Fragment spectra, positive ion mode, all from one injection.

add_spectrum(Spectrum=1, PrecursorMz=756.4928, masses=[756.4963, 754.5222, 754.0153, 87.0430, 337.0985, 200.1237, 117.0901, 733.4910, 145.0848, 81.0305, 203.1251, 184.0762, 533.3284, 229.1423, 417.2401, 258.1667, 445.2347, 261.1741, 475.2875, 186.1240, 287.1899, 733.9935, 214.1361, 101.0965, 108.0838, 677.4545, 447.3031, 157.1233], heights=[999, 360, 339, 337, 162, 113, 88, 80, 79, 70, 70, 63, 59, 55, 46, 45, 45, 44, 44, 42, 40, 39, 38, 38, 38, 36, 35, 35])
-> Low-mass fragments fit 101.0965 C6H13O+, 87.0430 C4H7O2+. No formula scored well. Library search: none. RT = 8.7 min

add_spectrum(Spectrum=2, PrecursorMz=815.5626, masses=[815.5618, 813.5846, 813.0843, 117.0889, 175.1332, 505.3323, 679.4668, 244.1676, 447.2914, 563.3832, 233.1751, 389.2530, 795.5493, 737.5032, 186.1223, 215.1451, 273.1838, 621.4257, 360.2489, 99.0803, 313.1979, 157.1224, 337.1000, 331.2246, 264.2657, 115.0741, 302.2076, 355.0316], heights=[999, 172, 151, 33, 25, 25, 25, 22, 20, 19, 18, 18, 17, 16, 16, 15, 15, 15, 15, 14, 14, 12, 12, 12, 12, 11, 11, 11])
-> Ion formula probably C42H82NNaO10P+. The selected precursor is its M+1 isotope peak. RT = 8.7 min

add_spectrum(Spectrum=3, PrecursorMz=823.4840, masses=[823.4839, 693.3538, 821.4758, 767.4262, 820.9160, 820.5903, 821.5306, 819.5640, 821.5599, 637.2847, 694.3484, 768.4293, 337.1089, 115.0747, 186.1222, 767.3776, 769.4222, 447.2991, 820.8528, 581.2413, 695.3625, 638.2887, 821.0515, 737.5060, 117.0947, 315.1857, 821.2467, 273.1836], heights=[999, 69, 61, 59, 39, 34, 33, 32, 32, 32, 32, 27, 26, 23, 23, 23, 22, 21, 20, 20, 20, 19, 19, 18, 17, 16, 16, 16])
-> Ion formula probably C42H72NaO14+. This scan alone may not settle the call. RT = 8.7 min

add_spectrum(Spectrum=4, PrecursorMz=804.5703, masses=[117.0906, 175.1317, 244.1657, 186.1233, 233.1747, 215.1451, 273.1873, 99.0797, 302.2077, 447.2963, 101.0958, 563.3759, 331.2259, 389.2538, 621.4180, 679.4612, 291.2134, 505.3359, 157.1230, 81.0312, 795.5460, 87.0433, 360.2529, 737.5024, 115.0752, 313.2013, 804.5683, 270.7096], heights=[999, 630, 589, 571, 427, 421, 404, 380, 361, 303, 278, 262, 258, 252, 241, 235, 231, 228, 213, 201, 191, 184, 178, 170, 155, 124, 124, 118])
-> Low-mass fragments fit 157.1230 C9H17O2+, 87.0433 C4H7O2+. No formula scored well. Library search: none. RT = 8.7 min

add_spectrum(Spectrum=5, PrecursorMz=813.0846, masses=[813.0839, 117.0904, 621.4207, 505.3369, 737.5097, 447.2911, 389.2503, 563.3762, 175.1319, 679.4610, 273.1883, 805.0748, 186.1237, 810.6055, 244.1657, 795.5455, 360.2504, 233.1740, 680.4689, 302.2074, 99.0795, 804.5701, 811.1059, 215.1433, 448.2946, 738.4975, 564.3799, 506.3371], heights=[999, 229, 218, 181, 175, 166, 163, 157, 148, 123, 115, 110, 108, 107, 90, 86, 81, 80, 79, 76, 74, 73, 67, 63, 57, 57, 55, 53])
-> No formula scored well. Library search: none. RT = 8.7 min

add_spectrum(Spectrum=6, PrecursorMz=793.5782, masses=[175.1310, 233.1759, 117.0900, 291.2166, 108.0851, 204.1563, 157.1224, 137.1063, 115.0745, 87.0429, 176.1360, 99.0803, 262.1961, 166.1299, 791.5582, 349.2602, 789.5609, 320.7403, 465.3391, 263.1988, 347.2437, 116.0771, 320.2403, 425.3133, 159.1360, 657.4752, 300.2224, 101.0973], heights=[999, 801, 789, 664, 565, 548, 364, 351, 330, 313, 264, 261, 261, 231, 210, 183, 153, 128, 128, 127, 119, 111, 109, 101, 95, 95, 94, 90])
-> Low-mass fragments fit 157.1224 C9H17O2+, 137.1063 C8H13N2+. No formula scored well. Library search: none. RT = 8.7 min

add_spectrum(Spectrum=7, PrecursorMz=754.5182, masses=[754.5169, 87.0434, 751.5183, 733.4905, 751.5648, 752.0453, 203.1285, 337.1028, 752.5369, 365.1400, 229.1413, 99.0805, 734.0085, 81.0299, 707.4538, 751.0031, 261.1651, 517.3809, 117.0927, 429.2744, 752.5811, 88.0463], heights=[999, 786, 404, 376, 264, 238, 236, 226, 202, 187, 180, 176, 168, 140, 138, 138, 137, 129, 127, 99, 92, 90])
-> Low-mass fragments fit 99.0805 C6H11O+, 87.0434 C4H7O2+. No formula scored well. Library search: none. RT = 8.8 min

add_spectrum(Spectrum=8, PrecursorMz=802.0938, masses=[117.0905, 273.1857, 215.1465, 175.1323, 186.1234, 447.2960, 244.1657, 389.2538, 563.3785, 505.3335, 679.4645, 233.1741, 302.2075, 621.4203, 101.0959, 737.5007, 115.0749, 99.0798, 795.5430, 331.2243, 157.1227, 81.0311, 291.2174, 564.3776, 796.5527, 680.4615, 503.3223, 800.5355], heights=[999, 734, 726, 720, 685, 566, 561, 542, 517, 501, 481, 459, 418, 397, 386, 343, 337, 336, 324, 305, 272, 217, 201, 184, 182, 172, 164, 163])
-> Low-mass fragments fit 157.1227 C9H17O2+. No formula scored well. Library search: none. RT = 8.8 min

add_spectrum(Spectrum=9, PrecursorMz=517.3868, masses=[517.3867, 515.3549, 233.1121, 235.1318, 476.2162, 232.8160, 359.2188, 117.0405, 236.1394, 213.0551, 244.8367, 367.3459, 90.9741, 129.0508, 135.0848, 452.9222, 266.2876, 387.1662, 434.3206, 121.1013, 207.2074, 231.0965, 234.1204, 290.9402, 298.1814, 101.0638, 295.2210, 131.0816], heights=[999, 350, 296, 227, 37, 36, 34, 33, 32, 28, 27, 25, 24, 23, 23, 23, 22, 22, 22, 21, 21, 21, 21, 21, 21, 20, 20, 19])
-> Ion formula C30H54NaO5+; adduct and structure open. This scan alone may not settle the call. RT = 8.8 min

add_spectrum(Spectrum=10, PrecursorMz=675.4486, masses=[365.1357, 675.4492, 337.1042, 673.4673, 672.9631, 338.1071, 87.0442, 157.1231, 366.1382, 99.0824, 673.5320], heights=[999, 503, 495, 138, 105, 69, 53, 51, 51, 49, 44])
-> Low-mass fragments fit 157.1231 C9H17O2+, 87.0442 C4H7O2+. No formula scored well. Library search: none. RT = 8.8 min

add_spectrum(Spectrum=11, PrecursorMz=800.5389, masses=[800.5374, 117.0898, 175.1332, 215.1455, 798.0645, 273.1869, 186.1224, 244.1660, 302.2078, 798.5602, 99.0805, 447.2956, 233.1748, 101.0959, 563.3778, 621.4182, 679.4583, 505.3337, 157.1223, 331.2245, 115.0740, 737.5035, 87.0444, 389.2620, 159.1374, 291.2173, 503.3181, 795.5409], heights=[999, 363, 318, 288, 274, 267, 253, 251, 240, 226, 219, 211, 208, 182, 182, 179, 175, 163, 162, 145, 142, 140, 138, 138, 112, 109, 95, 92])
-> Ion formula probably C43H79NO10P+. This scan alone may not settle the call. RT = 8.8 min

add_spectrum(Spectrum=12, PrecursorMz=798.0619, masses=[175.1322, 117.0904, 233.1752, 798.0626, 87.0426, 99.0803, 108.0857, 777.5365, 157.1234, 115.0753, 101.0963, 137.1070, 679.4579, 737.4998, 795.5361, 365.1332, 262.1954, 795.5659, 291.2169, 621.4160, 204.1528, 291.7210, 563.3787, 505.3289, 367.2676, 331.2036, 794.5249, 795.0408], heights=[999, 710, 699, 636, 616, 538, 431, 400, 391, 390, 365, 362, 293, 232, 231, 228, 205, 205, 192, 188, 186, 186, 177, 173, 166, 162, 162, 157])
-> Low-mass fragments fit 137.1070 C8H13N2+, 101.0963 C6H13O+. No formula scored well. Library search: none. RT = 8.8 min

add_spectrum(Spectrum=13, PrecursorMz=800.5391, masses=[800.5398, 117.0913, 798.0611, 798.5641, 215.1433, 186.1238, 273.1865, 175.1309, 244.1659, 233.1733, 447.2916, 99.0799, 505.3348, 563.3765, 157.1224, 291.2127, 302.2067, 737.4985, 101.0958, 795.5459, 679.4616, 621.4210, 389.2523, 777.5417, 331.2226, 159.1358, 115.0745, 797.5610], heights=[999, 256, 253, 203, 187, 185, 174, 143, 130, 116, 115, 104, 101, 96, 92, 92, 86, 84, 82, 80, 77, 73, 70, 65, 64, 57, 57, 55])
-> Ion formula probably C43H79NO10P+. This scan alone may not settle the call. RT = 8.8 min

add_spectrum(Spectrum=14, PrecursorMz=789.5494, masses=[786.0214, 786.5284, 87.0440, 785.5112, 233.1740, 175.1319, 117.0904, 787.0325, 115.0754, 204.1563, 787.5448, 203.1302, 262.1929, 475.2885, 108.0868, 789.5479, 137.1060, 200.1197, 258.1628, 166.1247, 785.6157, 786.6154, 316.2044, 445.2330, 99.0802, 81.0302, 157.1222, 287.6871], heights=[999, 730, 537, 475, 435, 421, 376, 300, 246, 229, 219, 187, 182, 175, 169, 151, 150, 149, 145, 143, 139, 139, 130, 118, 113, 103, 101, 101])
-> Low-mass fragments fit 115.0754 C6H11O2+, 87.0440 C4H7O2+. No formula scored well. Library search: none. RT = 8.8 min

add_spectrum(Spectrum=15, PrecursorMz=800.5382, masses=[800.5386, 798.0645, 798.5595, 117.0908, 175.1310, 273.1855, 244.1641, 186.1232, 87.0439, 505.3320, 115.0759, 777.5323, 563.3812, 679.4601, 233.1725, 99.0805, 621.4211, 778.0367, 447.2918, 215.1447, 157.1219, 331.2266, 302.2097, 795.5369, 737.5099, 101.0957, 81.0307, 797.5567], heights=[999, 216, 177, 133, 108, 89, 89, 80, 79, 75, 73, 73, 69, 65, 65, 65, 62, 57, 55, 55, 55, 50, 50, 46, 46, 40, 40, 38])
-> Ion formula probably C43H79NO10P+. This scan alone may not settle the call. RT = 8.8 min

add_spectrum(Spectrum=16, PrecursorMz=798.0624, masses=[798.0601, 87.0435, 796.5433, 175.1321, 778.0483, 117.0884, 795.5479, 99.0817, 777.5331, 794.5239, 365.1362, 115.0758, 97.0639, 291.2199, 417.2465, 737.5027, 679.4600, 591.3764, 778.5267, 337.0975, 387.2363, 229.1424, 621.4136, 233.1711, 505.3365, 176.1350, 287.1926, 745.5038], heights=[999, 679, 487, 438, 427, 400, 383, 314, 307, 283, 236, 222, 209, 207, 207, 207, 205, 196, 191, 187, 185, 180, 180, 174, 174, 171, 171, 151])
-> Low-mass fragments fit 115.0758 C6H11O2+, 87.0435 C4H7O2+. No formula scored well. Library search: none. RT = 8.9 min

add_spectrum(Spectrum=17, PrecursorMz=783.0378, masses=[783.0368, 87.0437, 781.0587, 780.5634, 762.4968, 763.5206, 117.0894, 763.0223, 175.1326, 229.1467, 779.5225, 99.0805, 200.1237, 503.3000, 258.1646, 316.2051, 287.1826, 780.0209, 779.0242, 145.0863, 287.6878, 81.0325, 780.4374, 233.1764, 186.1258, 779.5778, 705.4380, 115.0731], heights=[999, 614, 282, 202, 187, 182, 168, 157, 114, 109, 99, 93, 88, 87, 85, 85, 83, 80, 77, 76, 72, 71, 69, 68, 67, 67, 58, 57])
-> Low-mass fragments fit 145.0863 C7H13O3+, 99.0805 C6H11O+, 87.0437 C4H7O2+. No formula scored well. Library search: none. RT = 8.9 min

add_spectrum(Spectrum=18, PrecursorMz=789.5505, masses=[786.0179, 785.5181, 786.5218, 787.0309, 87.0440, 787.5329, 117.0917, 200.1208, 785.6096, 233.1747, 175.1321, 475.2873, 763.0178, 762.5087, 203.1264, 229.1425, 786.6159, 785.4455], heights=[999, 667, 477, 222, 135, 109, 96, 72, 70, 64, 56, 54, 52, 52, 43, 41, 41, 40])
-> Low-mass fragments fit 117.0917 C6H13O2+, 87.0440 C4H7O2+. No formula scored well. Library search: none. RT = 8.9 min

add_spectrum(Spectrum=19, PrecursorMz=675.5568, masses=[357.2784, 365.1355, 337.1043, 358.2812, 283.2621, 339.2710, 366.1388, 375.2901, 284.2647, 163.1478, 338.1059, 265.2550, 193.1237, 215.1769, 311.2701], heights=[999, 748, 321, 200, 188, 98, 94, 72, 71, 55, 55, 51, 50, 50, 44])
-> Ion formula probably C42H75O6+. RT = 8.9 min

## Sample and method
Sample origin: Homo sapiens
Acquired on: maXis
Study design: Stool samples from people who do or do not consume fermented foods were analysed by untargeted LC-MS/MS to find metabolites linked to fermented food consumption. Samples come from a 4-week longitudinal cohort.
Material: feces
Title: Danone fermentation study
Tags: fecal, fermentation, fermented foods
